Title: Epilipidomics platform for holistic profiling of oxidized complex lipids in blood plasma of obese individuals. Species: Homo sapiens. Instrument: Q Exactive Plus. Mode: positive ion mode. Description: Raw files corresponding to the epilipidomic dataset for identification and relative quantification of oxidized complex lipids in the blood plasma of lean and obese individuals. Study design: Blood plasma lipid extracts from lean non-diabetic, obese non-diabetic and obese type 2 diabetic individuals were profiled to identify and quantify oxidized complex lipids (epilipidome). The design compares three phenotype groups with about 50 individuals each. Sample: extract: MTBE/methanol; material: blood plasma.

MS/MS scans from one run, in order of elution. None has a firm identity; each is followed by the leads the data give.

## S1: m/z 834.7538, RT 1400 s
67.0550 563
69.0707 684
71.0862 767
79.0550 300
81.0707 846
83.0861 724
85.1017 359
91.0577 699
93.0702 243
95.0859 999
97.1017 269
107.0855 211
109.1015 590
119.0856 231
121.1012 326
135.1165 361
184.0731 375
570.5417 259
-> By mass alone: 119.0856 C9H11+, 109.1015 C8H13+, 107.0855 C8H11+, 97.1017 C7H13+, 95.0859 C7H11+, 93.0702 C7H9+, 85.1017 C6H13+, 83.0861 C6H11+, 71.0862 C5H11+. No confident formula. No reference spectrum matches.

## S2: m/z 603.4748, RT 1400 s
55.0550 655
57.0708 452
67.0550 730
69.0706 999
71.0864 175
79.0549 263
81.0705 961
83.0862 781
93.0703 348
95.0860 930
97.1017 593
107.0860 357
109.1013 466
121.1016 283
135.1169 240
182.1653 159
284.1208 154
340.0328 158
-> Formula candidates: C34H68O6P+, score 0.52. Top candidate: [M+H]+ of C34H67O6P. Assuming C34H68O6P+: main product ions: 135.1169 C10H15+, 121.1016 C9H13+, 109.1013 C8H13+, 107.0860 C8H11+, 97.1017 C7H13+, 95.0860 C7H11+, 93.0703 C7H9+, 83.0862 C6H11+, 81.0705 C6H9+, 79.0549 C6H7+, 71.0864 C5H11+, 69.0706 C5H9+, 67.0550 C5H7+, 57.0708 C4H9+, 55.0550 C4H7+. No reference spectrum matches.

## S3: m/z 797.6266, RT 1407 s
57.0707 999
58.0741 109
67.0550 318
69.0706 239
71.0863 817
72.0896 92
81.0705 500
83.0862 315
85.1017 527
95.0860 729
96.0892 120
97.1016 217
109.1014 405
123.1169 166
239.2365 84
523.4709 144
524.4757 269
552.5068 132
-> By mass alone: 123.1169 C9H15+, 109.1014 C8H13+, 97.1016 C7H13+, 95.0860 C7H11+, 85.1017 C6H13+, 83.0862 C6H11+, 81.0705 C6H9+, 71.0863 C5H11+, 69.0706 C5H9+. No confident formula. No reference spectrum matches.

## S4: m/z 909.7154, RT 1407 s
67.0550 433 C5H7+
69.0706 370 C5H9+
79.0549 218 C6H7+
81.0705 559 C6H9+
83.0861 299 C6H11+
93.0704 244 C7H9+
95.0860 483 C7H11+
97.1015 210 C7H13+
107.0860 228 C8H11+
109.1014 285 C8H13+
121.1014 205 C9H13+
135.1170 173 C10H15+
247.1293 329
335.2206 208 C18H32NaO4+
539.3711 151
567.4003 235
575.5027 132 C35H68NaO4+
821.6244 999
-> Best ion formula, uncertain: C55H98NaO8+.

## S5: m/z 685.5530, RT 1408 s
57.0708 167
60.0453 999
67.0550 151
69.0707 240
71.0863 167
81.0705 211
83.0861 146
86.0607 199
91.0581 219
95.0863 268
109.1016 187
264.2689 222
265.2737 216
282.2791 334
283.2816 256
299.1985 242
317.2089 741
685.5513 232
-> Best ion formula, uncertain: C45H74NaO3+. A better scan would help confirm this.

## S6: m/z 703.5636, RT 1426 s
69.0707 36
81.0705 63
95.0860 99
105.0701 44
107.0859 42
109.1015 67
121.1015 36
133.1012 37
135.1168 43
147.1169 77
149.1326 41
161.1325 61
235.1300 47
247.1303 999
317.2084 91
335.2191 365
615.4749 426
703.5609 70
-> Best ion formula, uncertain: C45H76NaO4+.

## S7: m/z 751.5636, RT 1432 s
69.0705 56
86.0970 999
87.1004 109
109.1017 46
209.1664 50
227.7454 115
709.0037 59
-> By mass alone: 86.0970 C5H12N+, 69.0705 C5H9+. Commonly read as 86.0970 (leucine or isoleucine immonium), though other structures fit. No confident formula. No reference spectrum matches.

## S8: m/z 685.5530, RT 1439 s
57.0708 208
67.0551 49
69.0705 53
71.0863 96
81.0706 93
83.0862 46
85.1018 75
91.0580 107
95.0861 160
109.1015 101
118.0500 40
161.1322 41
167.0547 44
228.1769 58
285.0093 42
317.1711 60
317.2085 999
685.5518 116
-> Best ion formula, uncertain: C45H74NaO3+.

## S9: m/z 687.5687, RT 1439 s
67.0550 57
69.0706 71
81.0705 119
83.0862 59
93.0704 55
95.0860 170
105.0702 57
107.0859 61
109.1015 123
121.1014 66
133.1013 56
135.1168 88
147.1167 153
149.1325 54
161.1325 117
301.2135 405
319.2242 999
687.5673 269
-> Best ion formula, uncertain: C45H76NaO3+.

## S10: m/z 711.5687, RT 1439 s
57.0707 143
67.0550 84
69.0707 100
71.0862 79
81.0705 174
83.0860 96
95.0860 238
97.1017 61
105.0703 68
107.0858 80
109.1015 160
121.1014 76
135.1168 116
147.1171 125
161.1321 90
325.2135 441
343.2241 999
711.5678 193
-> Best ion formula, uncertain: C47H76NaO3+.

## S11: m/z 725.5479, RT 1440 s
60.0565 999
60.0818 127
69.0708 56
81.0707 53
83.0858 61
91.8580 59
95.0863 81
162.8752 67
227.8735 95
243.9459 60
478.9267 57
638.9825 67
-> By mass alone: 95.0863 C7H11+, 83.0858 C6H11+. No confident formula. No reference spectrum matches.

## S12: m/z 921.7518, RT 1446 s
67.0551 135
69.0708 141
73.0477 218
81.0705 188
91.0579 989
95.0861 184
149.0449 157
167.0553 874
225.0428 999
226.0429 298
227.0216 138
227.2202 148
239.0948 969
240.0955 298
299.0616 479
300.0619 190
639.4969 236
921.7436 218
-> Likely siloxane background ion.

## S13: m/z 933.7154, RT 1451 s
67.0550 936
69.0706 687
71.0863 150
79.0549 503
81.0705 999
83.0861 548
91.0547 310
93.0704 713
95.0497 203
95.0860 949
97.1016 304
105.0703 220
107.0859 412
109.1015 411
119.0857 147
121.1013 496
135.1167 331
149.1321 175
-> By mass alone: 121.1013 C9H13+, 119.0857 C9H11+, 109.1015 C8H13+, 107.0859 C8H11+, 105.0703 C8H9+, 97.1016 C7H13+, 95.0860 C7H11+, 95.0497 C6H7O+, 93.0704 C7H9+, 91.0547 C7H7+, 83.0861 C6H11+, 81.0705 C6H9+, 79.0549 C6H7+, 71.0863 C5H11+, 69.0706 C5H9+. Commonly read as 91.0547 (benzyl or tropylium), though other structures fit. No confident formula. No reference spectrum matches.

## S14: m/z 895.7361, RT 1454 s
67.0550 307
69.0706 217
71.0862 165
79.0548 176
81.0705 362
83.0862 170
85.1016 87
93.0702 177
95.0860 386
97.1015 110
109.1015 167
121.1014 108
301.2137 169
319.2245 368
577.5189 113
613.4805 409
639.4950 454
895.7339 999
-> By mass alone: 121.1014 C9H13+, 109.1015 C8H13+, 97.1015 C7H13+, 95.0860 C7H11+, 93.0702 C7H9+, 85.1016 C6H13+, 83.0862 C6H11+, 81.0705 C6H9+, 79.0548 C6H7+, 71.0862 C5H11+, 69.0706 C5H9+. No confident formula. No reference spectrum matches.

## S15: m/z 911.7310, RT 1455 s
67.0550 390 C5H7+
69.0707 296 C5H9+
71.0864 202 C5H11+
79.0549 174 C6H7+
81.0705 398 C6H9+
83.0862 251 C6H11+
85.1016 149 C6H13+
93.0703 219 C7H9+
95.0862 419 C7H11+
109.1017 212 C8H13+
247.1301 365
335.2188 258
541.3837 208
567.4033 196 C34H56NaO5+
599.4988 170
629.4719 146
655.4847 197
823.6411 999
-> Best ion formula, uncertain: C55H100NaO8+. A better scan would help confirm this.

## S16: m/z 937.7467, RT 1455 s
67.0550 459 C5H7+
69.0706 329 C5H9+
79.0549 228 C6H7+
81.0704 451 C6H9+
83.0862 376 C6H11+
93.0702 252 C7H9+
95.0860 513 C7H11+
97.1016 192 C7H13+
109.1014 304 C8H13+
121.1014 199 C9H13+
135.1170 150 C10H15+
247.1299 411
335.2202 240 C18H32NaO4+
567.4009 422
625.5148 148
655.4865 268
849.6563 999
937.7385 136
-> Best ion formula, uncertain: C57H102NaO8+.

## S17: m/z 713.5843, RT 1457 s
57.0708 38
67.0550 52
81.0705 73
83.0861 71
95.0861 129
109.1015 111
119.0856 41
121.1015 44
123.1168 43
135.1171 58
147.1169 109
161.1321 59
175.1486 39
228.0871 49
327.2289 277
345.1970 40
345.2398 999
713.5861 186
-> By mass alone: 135.1171 C10H15+, 109.1015 C8H13+, 95.0861 C7H11+, 83.0861 C6H11+, 81.0705 C6H9+. No confident formula. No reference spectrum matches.

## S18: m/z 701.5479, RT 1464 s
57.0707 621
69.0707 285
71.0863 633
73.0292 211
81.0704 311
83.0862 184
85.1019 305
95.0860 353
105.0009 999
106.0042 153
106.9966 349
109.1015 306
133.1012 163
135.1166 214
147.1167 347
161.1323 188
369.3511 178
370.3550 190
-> By mass alone: 109.1015 C8H13+, 95.0860 C7H11+, 85.1019 C6H13+, 83.0862 C6H11+, 81.0704 C6H9+, 71.0863 C5H11+. No confident formula. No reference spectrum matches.

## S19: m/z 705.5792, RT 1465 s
57.0707 75 C4H9+
71.0862 121 C5H11+
81.0705 148 C6H9+
83.0109 85 C2H4NaO2+
83.0862 79 C6H11+
95.0860 169 C7H11+
109.1015 127 C8H13+
123.1170 92 C9H15+
133.1011 67 C10H13+
135.1170 69 C10H15+
147.1167 151 C11H15+
161.1333 65 C12H17+
181.0838 69 C8H14NaO3+
207.0990 999
228.1045 73
319.2257 123 C18H32NaO3+
327.0790 67
575.4442 446 C37H60NaO3+
-> Best ion formula, uncertain: C45H78NaO4+. Another ion of the same compound would help confirm this.

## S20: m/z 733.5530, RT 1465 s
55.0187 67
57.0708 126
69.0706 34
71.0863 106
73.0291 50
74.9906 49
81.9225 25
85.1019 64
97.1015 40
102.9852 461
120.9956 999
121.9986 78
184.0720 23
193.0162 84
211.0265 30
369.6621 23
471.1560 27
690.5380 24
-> By mass alone: 85.1019 C6H13+, 73.0291 C3H5O2+, 71.0863 C5H11+. No confident formula. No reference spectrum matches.

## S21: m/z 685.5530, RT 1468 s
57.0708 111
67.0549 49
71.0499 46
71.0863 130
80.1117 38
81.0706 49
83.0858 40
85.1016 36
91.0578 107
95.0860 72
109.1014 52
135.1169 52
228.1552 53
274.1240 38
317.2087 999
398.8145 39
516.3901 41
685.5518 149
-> Best ion formula, uncertain: C45H74NaO3+.

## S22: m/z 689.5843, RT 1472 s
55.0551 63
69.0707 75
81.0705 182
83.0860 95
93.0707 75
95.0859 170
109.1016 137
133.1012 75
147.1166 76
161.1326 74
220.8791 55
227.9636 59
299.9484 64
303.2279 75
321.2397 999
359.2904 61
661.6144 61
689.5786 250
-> Best ion formula, uncertain: C45H78NaO3+.

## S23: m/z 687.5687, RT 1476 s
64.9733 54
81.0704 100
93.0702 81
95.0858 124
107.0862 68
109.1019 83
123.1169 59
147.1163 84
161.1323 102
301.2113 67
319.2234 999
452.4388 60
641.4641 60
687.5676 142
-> Best ion formula, uncertain: C45H76NaO3+. A better scan would help confirm this.

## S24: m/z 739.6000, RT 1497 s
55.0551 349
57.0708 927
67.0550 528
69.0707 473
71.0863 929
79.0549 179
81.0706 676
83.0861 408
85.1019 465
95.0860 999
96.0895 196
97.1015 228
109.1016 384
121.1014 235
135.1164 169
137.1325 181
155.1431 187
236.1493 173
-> By mass alone: 121.1014 C9H13+, 109.1016 C8H13+, 97.1015 C7H13+, 95.0860 C7H11+, 85.1019 C6H13+, 83.0861 C6H11+, 81.0706 C6H9+, 79.0549 C6H7+, 71.0863 C5H11+. No confident formula. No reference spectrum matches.

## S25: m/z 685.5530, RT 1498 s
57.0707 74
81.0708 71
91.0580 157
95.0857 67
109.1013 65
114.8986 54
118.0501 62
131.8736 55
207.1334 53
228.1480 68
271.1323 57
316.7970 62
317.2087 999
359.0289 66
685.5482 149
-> Best ion formula, uncertain: C45H74NaO3+.

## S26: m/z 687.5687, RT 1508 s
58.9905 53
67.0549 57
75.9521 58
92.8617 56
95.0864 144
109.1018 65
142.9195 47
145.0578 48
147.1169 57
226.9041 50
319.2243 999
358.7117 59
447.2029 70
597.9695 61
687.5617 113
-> Best ion formula, uncertain: C45H76NaO3+. A better scan would help confirm this.

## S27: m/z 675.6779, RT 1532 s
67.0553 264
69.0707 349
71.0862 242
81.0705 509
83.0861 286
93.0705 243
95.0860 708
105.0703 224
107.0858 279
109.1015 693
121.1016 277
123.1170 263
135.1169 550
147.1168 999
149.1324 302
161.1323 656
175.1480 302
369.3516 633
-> By mass alone: 123.1170 C9H15+, 121.1016 C9H13+, 109.1015 C8H13+, 107.0858 C8H11+, 105.0703 C8H9+, 95.0860 C7H11+, 93.0705 C7H9+, 83.0861 C6H11+, 81.0705 C6H9+, 71.0862 C5H11+. No confident formula. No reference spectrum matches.
